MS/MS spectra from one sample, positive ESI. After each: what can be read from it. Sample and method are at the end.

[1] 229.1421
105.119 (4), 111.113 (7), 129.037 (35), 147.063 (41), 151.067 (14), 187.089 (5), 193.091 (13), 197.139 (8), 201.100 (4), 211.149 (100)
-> Ion formula C12H21O4+; adduct and structure open. This scan alone may not settle the call. Much of the strong signal is not assigned to this ion. Retention time: 10.8 min.

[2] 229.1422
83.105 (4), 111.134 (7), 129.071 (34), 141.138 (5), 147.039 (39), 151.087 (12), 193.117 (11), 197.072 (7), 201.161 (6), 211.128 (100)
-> Best ion formula, uncertain: C12H21O4+. This scan alone may not settle the call. Retention time: 10.8 min.

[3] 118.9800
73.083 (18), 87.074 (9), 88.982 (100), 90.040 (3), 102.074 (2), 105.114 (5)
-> Likely inorganic or metal-containing ion. Retention time: 10.8 min.

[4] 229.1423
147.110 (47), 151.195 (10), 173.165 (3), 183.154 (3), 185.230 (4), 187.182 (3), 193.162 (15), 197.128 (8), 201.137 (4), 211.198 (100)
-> Best ion formula, uncertain: C12H21O4+. This scan alone may not settle the call. Much of the strong signal is not assigned to this ion. Retention time: 10.8 min.

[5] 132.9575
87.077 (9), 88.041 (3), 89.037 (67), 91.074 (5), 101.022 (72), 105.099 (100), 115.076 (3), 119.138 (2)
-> Likely inorganic or metal-containing ion. This scan alone may not settle the call. Retention time: 10.7 min.

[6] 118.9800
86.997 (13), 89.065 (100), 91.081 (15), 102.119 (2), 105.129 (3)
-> Likely inorganic or metal-containing ion. This scan alone may not settle the call. Retention time: 10.8 min.

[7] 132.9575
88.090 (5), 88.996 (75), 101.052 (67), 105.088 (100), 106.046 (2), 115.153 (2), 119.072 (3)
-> Likely inorganic or metal-containing ion. This scan alone may not settle the call. Retention time: 10.8 min.

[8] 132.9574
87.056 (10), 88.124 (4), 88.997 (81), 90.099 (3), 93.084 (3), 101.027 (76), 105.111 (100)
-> Likely inorganic or metal-containing ion. This scan alone may not settle the call. Retention time: 10.8 min.

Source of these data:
Sample origin: Homo sapiens
Instrument: LTQ Orbitrap Velos (Thermo Scientific)
Material: maternal plasma
Study: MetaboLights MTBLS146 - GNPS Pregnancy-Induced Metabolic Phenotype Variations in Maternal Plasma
